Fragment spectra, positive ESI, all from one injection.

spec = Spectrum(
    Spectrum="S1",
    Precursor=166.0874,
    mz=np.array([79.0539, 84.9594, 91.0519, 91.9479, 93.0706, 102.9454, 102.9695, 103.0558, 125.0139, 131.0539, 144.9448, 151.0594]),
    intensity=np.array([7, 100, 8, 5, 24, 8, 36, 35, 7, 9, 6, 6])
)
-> The ion is C9H12NO2+. This scan alone may not settle the call. Much of the strong signal is not assigned to this ion. Eluted at 0.7 min.

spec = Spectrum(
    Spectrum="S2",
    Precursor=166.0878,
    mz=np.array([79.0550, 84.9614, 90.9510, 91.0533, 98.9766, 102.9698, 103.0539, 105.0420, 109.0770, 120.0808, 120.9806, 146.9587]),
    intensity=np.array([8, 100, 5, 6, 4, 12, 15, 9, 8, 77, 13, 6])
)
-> The ion is C9H12NO2+. Much of the strong signal is not assigned to this ion. Eluted at 0.7 min.

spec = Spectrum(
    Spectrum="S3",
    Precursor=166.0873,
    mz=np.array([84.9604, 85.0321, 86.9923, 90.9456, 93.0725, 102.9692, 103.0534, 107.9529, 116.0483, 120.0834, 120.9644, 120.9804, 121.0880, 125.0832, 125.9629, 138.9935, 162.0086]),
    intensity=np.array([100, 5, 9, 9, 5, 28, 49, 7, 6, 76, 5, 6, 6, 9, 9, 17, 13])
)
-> The ion is C9H12NO2+. This scan alone may not settle the call. Much of the strong signal is not assigned to this ion. Eluted at 0.8 min.

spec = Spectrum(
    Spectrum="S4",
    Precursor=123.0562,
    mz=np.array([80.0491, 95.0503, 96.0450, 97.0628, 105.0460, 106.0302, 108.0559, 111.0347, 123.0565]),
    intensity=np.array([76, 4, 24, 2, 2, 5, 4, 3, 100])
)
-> Likely Nicotinamide, NC(=O)c1cccnc1 (C6H6N2O, [M+H]+). Likely class: Pyridines and derivatives. This scan alone may not settle the call. Eluted at 0.8 min.
Structure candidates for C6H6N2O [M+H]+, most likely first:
- Nicotinamide, NC(=O)c1cccnc1, p=0.81
- other, p=0.19
Fragment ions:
- 80.0491: C5H6N+ (loss of HNCO)
- 96.0450: C5H6NO+ (loss of HCN)
- 106.0302: C6H4NO+ (loss of NH3)
- 123.0565: C6H7N2O+ precursor

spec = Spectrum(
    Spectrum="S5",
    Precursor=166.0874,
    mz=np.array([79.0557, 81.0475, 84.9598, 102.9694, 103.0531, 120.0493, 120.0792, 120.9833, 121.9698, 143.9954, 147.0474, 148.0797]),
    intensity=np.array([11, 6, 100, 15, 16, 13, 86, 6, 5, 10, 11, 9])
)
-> Ion formula probably C9H12NO2+. This scan alone may not settle the call. Much of the strong signal is not assigned to this ion. Eluted at 0.8 min.

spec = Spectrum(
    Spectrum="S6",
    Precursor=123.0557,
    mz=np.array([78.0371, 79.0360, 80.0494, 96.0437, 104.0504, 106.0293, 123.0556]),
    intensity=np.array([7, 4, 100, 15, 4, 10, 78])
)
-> Likely Nicotinamide, NC(=O)c1cccnc1 (C6H6N2O, [M+H]+). Likely class: Pyridines and derivatives. Eluted at 0.8 min.
Structure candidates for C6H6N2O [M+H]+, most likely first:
- Nicotinamide, NC(=O)c1cccnc1, p=0.89
- other, p=0.11
Fragment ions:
- 80.0494: C5H6N+ (loss of HNCO)
- 96.0437: C5H6NO+ (loss of HCN)
- 106.0293: C6H4NO+ (loss of NH3)
- 123.0556: C6H7N2O+ precursor

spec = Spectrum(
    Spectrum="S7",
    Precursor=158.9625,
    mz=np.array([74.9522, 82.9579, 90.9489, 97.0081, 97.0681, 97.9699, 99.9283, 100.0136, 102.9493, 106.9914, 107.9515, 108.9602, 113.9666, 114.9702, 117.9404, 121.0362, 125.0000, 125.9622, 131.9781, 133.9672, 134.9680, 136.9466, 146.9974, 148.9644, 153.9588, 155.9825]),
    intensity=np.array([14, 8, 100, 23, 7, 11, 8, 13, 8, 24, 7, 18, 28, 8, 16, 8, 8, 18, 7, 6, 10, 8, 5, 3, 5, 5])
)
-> Reads as inorganic or metal-containing ion. Eluted at 0.8 min.

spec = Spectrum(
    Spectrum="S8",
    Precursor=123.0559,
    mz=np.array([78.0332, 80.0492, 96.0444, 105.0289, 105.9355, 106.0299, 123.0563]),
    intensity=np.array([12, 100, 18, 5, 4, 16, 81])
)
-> Likely Nicotinamide, NC(=O)c1cccnc1 (C6H6N2O, [M+H]+). Likely class: Pyridines and derivatives. Eluted at 0.8 min.
Structure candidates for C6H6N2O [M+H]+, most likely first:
- Nicotinamide, NC(=O)c1cccnc1, p=0.89
- other, p=0.11
Fragment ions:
- 78.0332: C5H4N+ (loss of CH3NO)
- 80.0492: C5H6N+ (loss of HNCO)
- 96.0444: C5H6NO+ (loss of HCN)
- 106.0299: C6H4NO+ (loss of NH3)
- 123.0563: C6H7N2O+ precursor

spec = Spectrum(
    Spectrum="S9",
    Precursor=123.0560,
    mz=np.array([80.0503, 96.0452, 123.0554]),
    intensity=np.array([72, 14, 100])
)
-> Likely Nicotinamide, NC(=O)c1cccnc1 (C6H6N2O, [M+H]+). This scan alone may not settle the call. Eluted at 0.8 min.
Structure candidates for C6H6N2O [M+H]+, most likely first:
- Nicotinamide, NC(=O)c1cccnc1, p=0.86
- Isonicotinamide, NC(=O)c1ccncc1, p=0.04
- other, p=0.10
Fragment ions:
- 80.0503: C5H6N+ (loss of HNCO)
- 96.0452: C5H6NO+ (loss of HCN)
- 123.0554: C6H7N2O+ precursor

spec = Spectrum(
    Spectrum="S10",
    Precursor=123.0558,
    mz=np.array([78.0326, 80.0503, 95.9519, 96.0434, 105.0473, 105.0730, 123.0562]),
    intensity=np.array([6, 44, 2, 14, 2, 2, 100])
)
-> Likely Nicotinamide, NC(=O)c1cccnc1 (C6H6N2O, [M+H]+). Eluted at 0.8 min.
Structure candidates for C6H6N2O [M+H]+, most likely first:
- Nicotinamide, NC(=O)c1cccnc1, p=0.89
- other, p=0.11
Fragment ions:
- 80.0503: C5H6N+ (loss of HNCO)
- 96.0434: C5H6NO+ (loss of HCN)
- 123.0562: C6H7N2O+ precursor

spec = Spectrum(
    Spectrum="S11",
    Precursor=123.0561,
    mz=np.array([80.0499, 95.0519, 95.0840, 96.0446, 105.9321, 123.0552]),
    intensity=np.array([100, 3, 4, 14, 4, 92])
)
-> Ion C6H7N2O+, likely [M+H]+ of C6H6N2O; structure open. Eluted at 0.8 min.
Structure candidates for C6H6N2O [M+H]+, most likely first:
- Nicotinamide, NC(=O)c1cccnc1, p=0.30
- Isonicotinamide, NC(=O)c1ccncc1, p=0.29
- other, p=0.41
Fragment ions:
- 80.0499: C5H6N+ (loss of HNCO)
- 96.0446: C5H6NO+ (loss of HCN)
- 123.0552: C6H7N2O+ precursor

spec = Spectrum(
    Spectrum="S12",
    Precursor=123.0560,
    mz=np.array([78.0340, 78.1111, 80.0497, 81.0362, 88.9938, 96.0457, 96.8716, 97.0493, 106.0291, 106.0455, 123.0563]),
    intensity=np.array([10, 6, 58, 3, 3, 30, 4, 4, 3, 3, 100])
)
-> Likely Nicotinamide, NC(=O)c1cccnc1 (C6H6N2O, [M+H]+). Likely class: Pyridines and derivatives. Eluted at 0.9 min.
Structure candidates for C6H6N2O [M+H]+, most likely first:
- Nicotinamide, NC(=O)c1cccnc1, p=0.88
- other, p=0.12
Fragment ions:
- 78.0340: C5H4N+ (loss of CH3NO)
- 80.0497: C5H6N+ (loss of HNCO)
- 96.0457: C5H6NO+ (loss of HCN)
- 106.0291: C6H4NO+ (loss of NH3)
- 123.0563: C6H7N2O+ precursor

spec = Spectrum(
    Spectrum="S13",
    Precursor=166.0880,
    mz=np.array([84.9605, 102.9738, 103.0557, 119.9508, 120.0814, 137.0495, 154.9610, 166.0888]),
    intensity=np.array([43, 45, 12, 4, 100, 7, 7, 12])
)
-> Likely Phenylalanine, NC(Cc1ccccc1)C(=O)O (C9H11NO2, [M+H]+). Eluted at 0.9 min.
Structure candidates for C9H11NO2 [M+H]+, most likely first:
- Phenylalanine, NC(Cc1ccccc1)C(=O)O, p=0.81
- other, p=0.19
Fragment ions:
- 103.0557: C8H7+ (loss of CH5NO2)
- 120.0814: C8H10N+ phenylalanine immonium
- 166.0888: C9H12NO2+ precursor

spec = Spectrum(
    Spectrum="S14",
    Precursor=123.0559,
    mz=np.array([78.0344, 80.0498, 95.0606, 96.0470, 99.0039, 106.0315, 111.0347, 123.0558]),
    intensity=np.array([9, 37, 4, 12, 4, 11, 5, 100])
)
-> Likely Nicotinamide, NC(=O)c1cccnc1 (C6H6N2O, [M+H]+). This scan alone may not settle the call. Eluted at 0.9 min.
Structure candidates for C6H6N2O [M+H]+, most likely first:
- Nicotinamide, NC(=O)c1cccnc1, p=0.87
- other, p=0.13
Fragment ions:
- 78.0344: C5H4N+ (loss of CH3NO)
- 80.0498: C5H6N+ (loss of HNCO)
- 95.0606: C5H7N2+ (loss of CO)
- 123.0558: C6H7N2O+ precursor

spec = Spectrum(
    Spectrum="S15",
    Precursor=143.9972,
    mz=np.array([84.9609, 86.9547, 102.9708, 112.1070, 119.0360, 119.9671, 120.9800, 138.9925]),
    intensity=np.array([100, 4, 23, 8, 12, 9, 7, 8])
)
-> Reads as calcium adduct ion (CaC4H5N2Na+). Eluted at 0.9 min.

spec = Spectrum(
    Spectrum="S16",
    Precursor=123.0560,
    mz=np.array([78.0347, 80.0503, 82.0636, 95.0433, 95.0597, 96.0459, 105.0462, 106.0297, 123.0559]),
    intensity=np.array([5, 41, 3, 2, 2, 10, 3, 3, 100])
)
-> Likely Nicotinamide, NC(=O)c1cccnc1 (C6H6N2O, [M+H]+). Likely class: Pyridines and derivatives. Eluted at 0.9 min.
Structure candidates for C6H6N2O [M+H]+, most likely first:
- Nicotinamide, NC(=O)c1cccnc1, p=0.89
- other, p=0.11
Fragment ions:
- 78.0347: C5H4N+ (loss of CH3NO)
- 80.0503: C5H6N+ (loss of HNCO)
- 95.0597: C5H7N2+ (loss of CO)
- 96.0459: C5H6NO+ (loss of HCN)
- 105.0462: C6H5N2+ (loss of H2O)
- 106.0297: C6H4NO+ (loss of NH3)
- 123.0559: C6H7N2O+ precursor

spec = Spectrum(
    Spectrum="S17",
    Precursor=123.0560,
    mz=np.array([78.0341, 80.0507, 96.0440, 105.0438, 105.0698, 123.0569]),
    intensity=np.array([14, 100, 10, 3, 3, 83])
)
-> Likely Nicotinamide, NC(=O)c1cccnc1 (C6H6N2O, [M+H]+). Eluted at 0.9 min.
Structure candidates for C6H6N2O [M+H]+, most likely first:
- Nicotinamide, NC(=O)c1cccnc1, p=0.89
- other, p=0.11
Fragment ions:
- 78.0341: C5H4N+ (loss of CH3NO)
- 80.0507: C5H6N+ (loss of HNCO)
- 96.0440: C5H6NO+ (loss of HCN)
- 123.0569: C6H7N2O+ precursor

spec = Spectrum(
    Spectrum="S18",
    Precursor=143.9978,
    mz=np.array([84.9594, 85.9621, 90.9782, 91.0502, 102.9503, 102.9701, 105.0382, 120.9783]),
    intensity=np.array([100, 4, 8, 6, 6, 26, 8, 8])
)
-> Reads as inorganic or metal-containing ion. Eluted at 0.9 min.

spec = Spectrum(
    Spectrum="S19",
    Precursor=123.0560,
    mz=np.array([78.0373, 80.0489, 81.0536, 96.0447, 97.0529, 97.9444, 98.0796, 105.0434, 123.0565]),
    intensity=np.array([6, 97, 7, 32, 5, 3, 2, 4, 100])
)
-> Likely Nicotinamide, NC(=O)c1cccnc1 (C6H6N2O, [M+H]+). Eluted at 0.9 min.
Structure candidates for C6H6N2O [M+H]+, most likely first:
- Nicotinamide, NC(=O)c1cccnc1, p=0.90
- other, p=0.10
Fragment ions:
- 80.0489: C5H6N+ (loss of HNCO)
- 96.0447: C5H6NO+ (loss of HCN)
- 123.0565: C6H7N2O+ precursor

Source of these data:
Sample origin: Mus musculus
MS platform: maXis
Sample: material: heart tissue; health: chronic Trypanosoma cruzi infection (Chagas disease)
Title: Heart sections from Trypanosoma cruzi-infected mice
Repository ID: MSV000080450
